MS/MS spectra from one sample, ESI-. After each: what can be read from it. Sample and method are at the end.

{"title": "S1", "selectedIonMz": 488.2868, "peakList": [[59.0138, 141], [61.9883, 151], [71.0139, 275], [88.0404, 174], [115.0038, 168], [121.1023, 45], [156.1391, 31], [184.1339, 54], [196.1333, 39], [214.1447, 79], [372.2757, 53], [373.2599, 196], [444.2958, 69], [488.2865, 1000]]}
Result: Tentative composition C24H42NO9-. Confidence 0.57. Collision energy 27.5.
Peaks: 59.0138 C2H3O2-; 71.0139 C3H3O2-; 88.0404 C3H6NO2-; 115.0038 C4H3O4-; 121.1023 C9H13-; 156.1391 C9H18NO-; 184.1339 C10H18NO2-; 214.1447 C11H20NO3-; 372.2757 C20H38NO5-; 373.2599 C20H37O6-; 488.2865 C24H42NO9- (precursor)

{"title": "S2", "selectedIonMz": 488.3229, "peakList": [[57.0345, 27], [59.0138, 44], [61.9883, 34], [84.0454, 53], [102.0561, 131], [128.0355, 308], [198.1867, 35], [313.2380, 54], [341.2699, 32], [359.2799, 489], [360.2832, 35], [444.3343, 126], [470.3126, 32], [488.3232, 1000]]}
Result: Tentative composition C25H46NO8-. Confidence 0.65. Collision energy 27.5.
Peaks: 57.0345 C3H5O-; 59.0138 C2H3O2-; 84.0454 C4H6NO-; 102.0561 C4H8NO2-; 128.0355 C5H6NO3-; 198.1867 C12H24NO-; 313.2380 C18H33O4-; 341.2699 C20H37O4-; 359.2799 C20H39O5-; 444.3343 C24H46NO6- (CO2 lost); 470.3126 C25H44NO7- (H2O lost); 488.3232 C25H46NO8- (precursor)

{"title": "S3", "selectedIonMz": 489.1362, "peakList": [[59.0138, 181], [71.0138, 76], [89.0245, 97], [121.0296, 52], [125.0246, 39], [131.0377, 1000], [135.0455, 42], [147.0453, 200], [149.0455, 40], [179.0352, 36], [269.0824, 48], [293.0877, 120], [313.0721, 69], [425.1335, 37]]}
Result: Candidate ion formulas, none certain: C19H25N2O13- (score 0.88, explains 100%). Under C19H25N2O13-: fragments: 313.0721 C17H13O6-, 293.0877 C11H17O9-, 269.0824 C16H13O4-, 149.0455 C5H9O5-, 147.0453 C9H7O2-, 135.0455 C8H7O2-, 121.0296 C7H5O2-, 89.0245 C3H5O3-, 71.0138 C3H3O2-, 59.0138 C2H3O2-. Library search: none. Collision energy 27.5.

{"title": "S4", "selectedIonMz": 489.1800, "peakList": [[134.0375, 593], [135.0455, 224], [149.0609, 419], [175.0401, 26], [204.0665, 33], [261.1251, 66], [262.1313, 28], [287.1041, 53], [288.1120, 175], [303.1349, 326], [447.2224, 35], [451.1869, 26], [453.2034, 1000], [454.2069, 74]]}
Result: Tentative composition C25H30ClN2O6-. Confidence 0.59. Collision energy 27.5.
Peaks: 134.0375 C5H9ClNO-; 135.0455 C8H7O2-; 149.0609 C9H9O2-; 261.1251 C14H17N2O3-; 287.1041 C15H15N2O4-; 288.1120 C15H16N2O4-•; 303.1349 C16H19N2O4-; 453.2034 C25H29N2O6- (HCl lost)

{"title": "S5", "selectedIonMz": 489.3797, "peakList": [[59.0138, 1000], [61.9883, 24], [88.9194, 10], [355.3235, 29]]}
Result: Tentative composition C27H53O7-. Confidence 0.81. Collision energy 27.5.
Peaks: 59.0138 C2H3O2-

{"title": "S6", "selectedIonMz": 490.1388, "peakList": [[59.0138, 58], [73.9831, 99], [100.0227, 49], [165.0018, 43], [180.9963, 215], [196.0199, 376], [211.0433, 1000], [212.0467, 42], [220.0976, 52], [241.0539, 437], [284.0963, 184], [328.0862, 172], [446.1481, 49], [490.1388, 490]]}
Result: Neutral losses: C6H10O5 to 328.0862. Candidate ion formulas, none certain: C20H28NO11S- (score 0.61, explains 91%). The first would be C20H29NO11S as [M-H]-. Under C20H28NO11S-: fragments: 328.0862 C14H18NO6S-, 284.0963 C13H18NO4S-, 241.0539 C11H13O4S-, 220.0976 C12H14NO3-, 211.0433 C10H11O3S-, 180.9963 C8H5O3S-, 165.0018 C8H5O2S-, 100.0227 C4H6NS-, 59.0138 C2H3O2-. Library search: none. Collision energy 27.5.

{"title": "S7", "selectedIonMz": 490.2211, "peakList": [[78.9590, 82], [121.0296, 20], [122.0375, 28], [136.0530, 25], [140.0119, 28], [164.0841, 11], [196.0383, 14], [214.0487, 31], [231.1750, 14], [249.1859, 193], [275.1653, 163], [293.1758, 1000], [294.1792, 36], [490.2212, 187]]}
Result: Candidate ion formulas, none certain: C22H37NO9P- (score 0.81, explains 95%). The first would be C22H38NO9P as [M-H]-. Under C22H37NO9P-: assigned ions: 293.1758 C17H25O4-, 275.1653 C17H23O3-, 249.1859 C16H25O2-, 78.9590 O3P-. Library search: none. Collision energy 27.5.

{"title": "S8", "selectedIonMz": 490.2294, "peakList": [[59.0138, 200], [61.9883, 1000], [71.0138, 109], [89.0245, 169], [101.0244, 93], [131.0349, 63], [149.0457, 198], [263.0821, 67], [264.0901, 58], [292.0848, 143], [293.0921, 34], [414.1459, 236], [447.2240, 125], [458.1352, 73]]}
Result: Tentative composition C22H36NO11-. Confidence 0.59. Collision energy 27.5.
Peaks: 59.0138 C2H3O2-; 71.0138 C3H3O2-; 89.0245 C3H5O3-; 101.0244 C4H5O3-; 131.0349 C5H7O4-; 149.0457 C5H9O5-; 447.2240 C21H35O10- (HNCO lost)

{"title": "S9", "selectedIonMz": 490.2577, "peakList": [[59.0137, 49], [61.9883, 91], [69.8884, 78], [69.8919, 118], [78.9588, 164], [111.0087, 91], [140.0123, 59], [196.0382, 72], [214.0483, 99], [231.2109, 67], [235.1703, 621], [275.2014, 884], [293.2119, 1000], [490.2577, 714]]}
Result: Tentatively the lipid LPE 18:3;O (C23H42NO8P, [M-H]-). Confidence 0.75. Collision energy 27.5.
Peaks: 59.0137 C2H3O2-; 78.9588 O3P-; 111.0087 C5H3O3-; 140.0123 C2H7NO4P-; 196.0382 C5H11NO5P-; 214.0483 C5H13NO6P-; 235.1703 C15H23O2-; 275.2014 C18H27O2-; 293.2119 C18H29O3-; 490.2577 C23H41NO8P- (precursor)

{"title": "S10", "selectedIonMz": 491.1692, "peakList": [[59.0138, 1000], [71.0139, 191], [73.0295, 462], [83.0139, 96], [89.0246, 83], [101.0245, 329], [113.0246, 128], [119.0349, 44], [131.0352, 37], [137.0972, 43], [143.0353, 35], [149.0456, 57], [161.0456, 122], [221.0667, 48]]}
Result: Tentative composition C22H32ClO10-. Confidence 0.51. Collision energy 27.5.
Peaks: 59.0138 C2H3O2-; 71.0139 C3H3O2-; 73.0295 C3H5O2-; 83.0139 C4H3O2-; 89.0246 C3H5O3-; 101.0245 C4H5O3-; 113.0246 C5H5O3-; 119.0349 C4H7O4-; 137.0972 C9H13O-; 149.0456 C5H9O5-; 161.0456 C6H9O5-; 221.0667 C8H13O7-

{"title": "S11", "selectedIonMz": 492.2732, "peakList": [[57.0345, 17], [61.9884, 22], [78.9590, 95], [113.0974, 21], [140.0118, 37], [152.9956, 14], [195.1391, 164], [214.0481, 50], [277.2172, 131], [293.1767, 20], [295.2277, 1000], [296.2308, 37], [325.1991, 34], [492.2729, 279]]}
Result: Tentatively the lipid LPE 18:2;O (C23H44NO8P, [M-H]-). Confidence 0.91. Collision energy 27.5.
Peaks: 78.9590 O3P-; 195.1391 C12H19O2-; 214.0481 C5H13NO6P-; 277.2172 C18H29O2-; 295.2277 C18H31O3-; 492.2729 C23H43NO8P- (precursor)

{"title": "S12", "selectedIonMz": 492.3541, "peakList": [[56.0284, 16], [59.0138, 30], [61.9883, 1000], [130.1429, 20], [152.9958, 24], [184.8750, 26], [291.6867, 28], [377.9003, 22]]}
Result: Candidate ion formulas, none certain: C25H50NO8- (score 0.75, explains 57%). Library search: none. Collision energy 27.5.

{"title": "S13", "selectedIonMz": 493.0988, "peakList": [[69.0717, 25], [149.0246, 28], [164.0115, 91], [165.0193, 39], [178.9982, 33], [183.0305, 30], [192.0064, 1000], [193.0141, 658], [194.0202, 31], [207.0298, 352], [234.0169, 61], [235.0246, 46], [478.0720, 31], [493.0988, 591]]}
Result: Likely formula C22H22O13 ([M-H]-, ion C22H21O13-). Likely class: Benzene and substituted derivatives. Confidence 1.00. Collision energy 27.5.
Candidates for C22H22O13 [M-H]-, with the chance of each: COc1c(O)cc(C(=O)OCC2OC3c4c(cc(O)c(OC)c4O)C(=O)OC3C(O)C2O)cc1O 0.12; other 0.88
Peaks: 193.0141 C9H5O5-; 207.0298 C10H7O5-; 235.0246 C11H7O6-; 493.0988 C22H21O13- (precursor)

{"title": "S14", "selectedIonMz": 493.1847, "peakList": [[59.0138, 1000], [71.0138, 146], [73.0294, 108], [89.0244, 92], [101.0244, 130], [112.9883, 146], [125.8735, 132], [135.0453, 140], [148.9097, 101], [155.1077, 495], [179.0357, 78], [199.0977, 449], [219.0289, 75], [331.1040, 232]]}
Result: Fragments with one fitting formula: 155.1077 C9H15O2-, 101.0244 C4H5O3-, 89.0244 C3H5O3-, 73.0294 C3H5O2-, 71.0138 C3H3O2-, 59.0138 C2H3O2-. Formula: undetermined. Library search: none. Collision energy 27.5.

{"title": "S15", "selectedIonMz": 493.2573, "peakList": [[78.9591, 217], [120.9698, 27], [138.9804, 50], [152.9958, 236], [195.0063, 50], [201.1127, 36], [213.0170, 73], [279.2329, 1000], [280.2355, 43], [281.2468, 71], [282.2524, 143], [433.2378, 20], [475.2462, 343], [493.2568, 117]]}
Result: Likely formula C23H43O9P ([M-H]-, ion C23H42O9P-). Confidence 0.87. Collision energy 27.5.
Candidates for C23H43O9P [M-H]-, with the chance of each: CCCCCC=CCC=CCCCCCCCC(=O)OCC(O)COP(=O)(O)OCC(O)O (in silico) 0.14; CCCCCC=CCC=CCCCCCCCC(=O)OC(C(O)CO)C(O)COP(=O)(O)O (in silico) 0.04; other 0.82
Peaks: 78.9591 O3P-; 138.9804 C2H4O5P-; 152.9958 C3H6O5P-; 195.0063 C5H8O6P-; 213.0170 C5H10O7P-; 279.2329 C18H31O2-; 475.2462 C23H40O8P- (H2O lost); 493.2568 C23H42O9P- (precursor)

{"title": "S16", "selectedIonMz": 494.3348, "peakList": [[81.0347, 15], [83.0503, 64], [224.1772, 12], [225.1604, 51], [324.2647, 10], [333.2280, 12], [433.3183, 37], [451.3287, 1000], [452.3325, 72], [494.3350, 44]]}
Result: Neutral losses: HNCO to 451.3287. Fragments with one fitting formula: 83.0503 C5H7O-. Formula: undetermined. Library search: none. Collision energy 27.5.

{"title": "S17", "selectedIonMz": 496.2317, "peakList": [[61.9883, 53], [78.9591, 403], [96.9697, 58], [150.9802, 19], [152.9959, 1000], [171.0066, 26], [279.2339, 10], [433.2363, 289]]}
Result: Likely formula C21H40NO10P ([M-H]-, ion C21H39NO10P-). Likely class: Glycerophospholipids. Confidence 0.76. Collision energy 27.5.
Peaks: 78.9591 O3P-; 96.9697 H2O4P-; 152.9959 C3H6O5P-

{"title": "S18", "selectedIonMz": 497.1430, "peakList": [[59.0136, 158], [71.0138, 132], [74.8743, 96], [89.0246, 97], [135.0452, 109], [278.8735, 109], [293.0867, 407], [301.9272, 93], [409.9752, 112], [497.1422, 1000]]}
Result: Fragments with one fitting formula: 89.0246 C3H5O3-, 71.0138 C3H3O2-, 59.0136 C2H3O2-. Commonly read as 89.0246 (lactate), though other structures fit. Formula: undetermined. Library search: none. Collision energy 27.5.

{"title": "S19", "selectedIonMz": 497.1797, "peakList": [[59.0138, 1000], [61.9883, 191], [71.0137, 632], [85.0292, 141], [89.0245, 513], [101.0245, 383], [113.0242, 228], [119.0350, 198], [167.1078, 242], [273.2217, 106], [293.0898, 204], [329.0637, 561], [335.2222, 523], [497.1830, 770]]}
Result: Probably not a sample metabolite as such: magnesium adduct ion, MgC18H35NO11S-. Confidence 0.51. Collision energy 27.5.

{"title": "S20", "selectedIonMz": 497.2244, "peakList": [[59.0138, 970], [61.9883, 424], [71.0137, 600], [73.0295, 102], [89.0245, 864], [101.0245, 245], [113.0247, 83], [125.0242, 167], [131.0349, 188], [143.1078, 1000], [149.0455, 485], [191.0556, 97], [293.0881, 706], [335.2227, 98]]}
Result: Tentative composition C21H37O13-. Confidence 0.63. Collision energy 27.5.
Peaks: 59.0138 C2H3O2-; 71.0137 C3H3O2-; 73.0295 C3H5O2-; 89.0245 C3H5O3-; 101.0245 C4H5O3-; 113.0247 C5H5O3-; 125.0242 C6H5O3-; 131.0349 C5H7O4-; 143.1078 C8H15O2-; 149.0455 C5H9O5-; 191.0556 C7H11O6-; 293.0881 C11H17O9-

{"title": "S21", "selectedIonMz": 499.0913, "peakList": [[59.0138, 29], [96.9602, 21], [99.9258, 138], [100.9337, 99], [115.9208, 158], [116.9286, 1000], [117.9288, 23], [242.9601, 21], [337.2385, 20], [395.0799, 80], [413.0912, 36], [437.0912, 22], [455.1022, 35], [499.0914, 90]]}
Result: Reads as inorganic or metal-containing ion. Confidence 0.80. Collision energy 27.5.

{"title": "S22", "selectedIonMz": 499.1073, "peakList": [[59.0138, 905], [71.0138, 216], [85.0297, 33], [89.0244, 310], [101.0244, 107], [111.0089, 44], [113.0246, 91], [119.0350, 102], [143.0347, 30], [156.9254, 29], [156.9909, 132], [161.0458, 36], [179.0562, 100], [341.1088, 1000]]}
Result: Candidate ion formulas, none certain: C14H28O17P- (score 0.78, explains 88%). Under C14H28O17P-: peaks explained: 341.1088 C12H21O11-, 179.0562 C6H11O6-, 156.9909 C2H6O6P-, 119.0350 C4H7O4-, 113.0246 C5H5O3-, 111.0089 C5H3O3-, 101.0244 C4H5O3-, 89.0244 C3H5O3-, 71.0138 C3H3O2-, 59.0138 C2H3O2-. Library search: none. Collision energy 27.5.

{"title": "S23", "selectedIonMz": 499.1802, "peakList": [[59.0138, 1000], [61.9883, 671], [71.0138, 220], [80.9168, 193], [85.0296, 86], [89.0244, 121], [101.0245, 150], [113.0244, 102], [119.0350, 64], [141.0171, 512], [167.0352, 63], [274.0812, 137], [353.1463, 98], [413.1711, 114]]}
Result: Fragments with one fitting formula: 119.0350 C4H7O4-, 113.0244 C5H5O3-, 101.0245 C4H5O3-, 89.0244 C3H5O3-, 85.0296 C4H5O2-, 71.0138 C3H3O2-, 59.0138 C2H3O2-. Formula: undetermined. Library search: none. Collision energy 27.5.

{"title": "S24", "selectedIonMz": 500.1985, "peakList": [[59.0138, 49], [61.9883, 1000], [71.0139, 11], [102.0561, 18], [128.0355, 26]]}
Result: Candidate ion formulas, none certain: C19H34NO14- (score 0.85, explains 100%); C32H26N3O3- (score 0.13, explains 100%). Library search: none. Collision energy 27.5.

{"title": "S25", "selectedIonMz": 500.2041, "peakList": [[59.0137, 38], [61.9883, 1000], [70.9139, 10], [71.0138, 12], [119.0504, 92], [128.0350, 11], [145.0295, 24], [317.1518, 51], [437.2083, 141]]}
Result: Candidate ion formulas, none certain: C25H30N3O8- (score 0.69, explains 92%). Under C25H30N3O8-: fragment formulas: 317.1518 C17H21N2O4-, 119.0504 C8H7O-. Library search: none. Collision energy 27.5.

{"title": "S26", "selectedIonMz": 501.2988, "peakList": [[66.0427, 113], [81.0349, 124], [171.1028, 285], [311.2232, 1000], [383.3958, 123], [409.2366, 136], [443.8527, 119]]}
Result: Candidate ion formulas, none certain: C26H46O7P- (score 0.76, explains 69%). The first would be C26H47O7P as [M-H]-. Under C26H46O7P-: fragment formulas: 409.2366 C19H38O7P-, 311.2232 C18H31O4-, 171.1028 C9H15O3-, 81.0349 C5H5O-. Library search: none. Collision energy 27.5.

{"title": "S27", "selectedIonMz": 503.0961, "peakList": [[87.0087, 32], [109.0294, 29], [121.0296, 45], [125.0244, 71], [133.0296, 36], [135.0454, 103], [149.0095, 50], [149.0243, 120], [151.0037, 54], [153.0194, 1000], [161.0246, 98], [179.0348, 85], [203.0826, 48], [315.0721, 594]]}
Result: Fragments with one fitting formula: 149.0243 C8H5O3-, 125.0244 C6H5O3-. Candidate ion formulas, none certain: C21H24ClO12- (score 0.08, explains 93%). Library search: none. Collision energy 27.5.

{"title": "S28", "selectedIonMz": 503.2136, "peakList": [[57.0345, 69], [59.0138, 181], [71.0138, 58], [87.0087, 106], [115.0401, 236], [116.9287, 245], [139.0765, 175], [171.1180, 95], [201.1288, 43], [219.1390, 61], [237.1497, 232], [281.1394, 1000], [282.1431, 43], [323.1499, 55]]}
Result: [M+CH3COO]- of C21H32O10; probably CC(C=CC1(O)C2(C)COC1(C)CC(O)C2)=CC(=O)OC1OC(CO)C(O)C(O)C1O or a near isomer. Confidence 0.74. Collision energy 27.5.
Candidates for C21H32O10 [M+CH3COO]-, with the chance of each: CC(C=CC1(O)C2(C)COC1(C)CC(O)C2)=CC(=O)OC1OC(CO)C(O)C(O)C1O 0.29; dihydrophaseic acid 4-O-glucoside, CC(C=CC1(O)C2(C)COC1(C)CC(OC1OC(CO)C(O)C(O)C1O)C2)=CC(=O)O 0.12; CC1C2(OC3OC(CO)C(O)C(O)C3O)CC34CC(=O)OC3(CC(O)C4C)C1(C)CO2 0.03; other 0.56
Peaks: 57.0345 C3H5O-; 59.0138 C2H3O2-; 71.0138 C3H3O2-; 87.0087 C3H3O3-; 115.0401 C5H7O3-; 139.0765 C8H11O2-; 171.1180 C13H15-; 201.1288 C14H17O-; 219.1390 C14H19O2-; 237.1497 C14H21O3-; 281.1394 C15H21O5-; 323.1499 C17H23O6-

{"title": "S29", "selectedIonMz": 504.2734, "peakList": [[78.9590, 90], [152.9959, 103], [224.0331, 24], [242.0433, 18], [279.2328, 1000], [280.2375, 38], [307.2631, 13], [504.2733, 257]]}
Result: Likely formula C24H44NO8P ([M-H]-, ion C24H43NO8P-). Likely class: Glycerophospholipids. Confidence 0.74. Collision energy 27.5.
Candidates for C24H44NO8P [M-H]-, with the chance of each: CCCCCC=CCC=CCCCCCCCC(=O)OCC(COP(=O)(O)OCCN)OC=O (in silico) 0.14; other 0.86
Peaks: 78.9590 O3P-; 152.9959 C3H6O5P-; 279.2328 C18H31O2-; 504.2733 C24H43NO8P- (precursor)

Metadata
Source given for the study: Sagittaria trifolia
Mass spectrometer: Q Exactive
Project: Reference metabolome of Sagittaria trifolia, several tissues, redundant spectra removed
